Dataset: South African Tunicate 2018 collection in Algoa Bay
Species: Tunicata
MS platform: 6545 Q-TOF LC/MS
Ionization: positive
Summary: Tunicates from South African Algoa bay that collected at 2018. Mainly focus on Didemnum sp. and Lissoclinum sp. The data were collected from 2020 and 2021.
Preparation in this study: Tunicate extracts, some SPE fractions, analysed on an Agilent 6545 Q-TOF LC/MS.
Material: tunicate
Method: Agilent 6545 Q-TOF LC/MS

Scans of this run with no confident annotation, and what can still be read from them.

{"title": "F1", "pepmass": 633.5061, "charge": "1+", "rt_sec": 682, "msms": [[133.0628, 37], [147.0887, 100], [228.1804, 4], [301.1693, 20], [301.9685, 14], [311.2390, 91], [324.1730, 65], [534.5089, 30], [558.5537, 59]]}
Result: Tentative composition C34H69N2O8+. This scan alone may not settle the call.

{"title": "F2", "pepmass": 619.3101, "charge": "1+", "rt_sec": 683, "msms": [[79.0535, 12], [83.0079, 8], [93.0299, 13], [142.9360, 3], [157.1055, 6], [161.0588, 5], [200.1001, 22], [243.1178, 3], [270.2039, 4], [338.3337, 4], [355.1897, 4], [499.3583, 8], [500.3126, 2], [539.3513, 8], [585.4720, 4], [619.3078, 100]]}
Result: Precursor loses SO3 to 539.3513. Fragments with one fitting formula: 79.0535 C6H7+.

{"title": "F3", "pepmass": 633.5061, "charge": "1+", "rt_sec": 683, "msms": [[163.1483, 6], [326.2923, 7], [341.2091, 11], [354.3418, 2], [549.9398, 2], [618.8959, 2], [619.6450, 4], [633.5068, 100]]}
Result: [M+H]+ of C34H68N2O8; a weak lead is rhizochalin, CC(N)C(O)CCCCCCCC(=O)CCCCCCCCCCCCCCC(OC1OC(CO)C(O)C(O)C1O)C(C)N or something close to it. This scan alone may not settle the call.
Peak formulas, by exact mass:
633.5068 = C34H69N2O8+ (precursor)
341.2091 = C22H29O3+
163.1483 = C12H19+
Possible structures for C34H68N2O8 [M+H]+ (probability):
rhizochalin, CC(N)C(O)CCCCCCCC(=O)CCCCCCCCCCCCCCC(OC1OC(CO)C(O)C(O)C1O)C(C)N, p=51%
other, p=49%
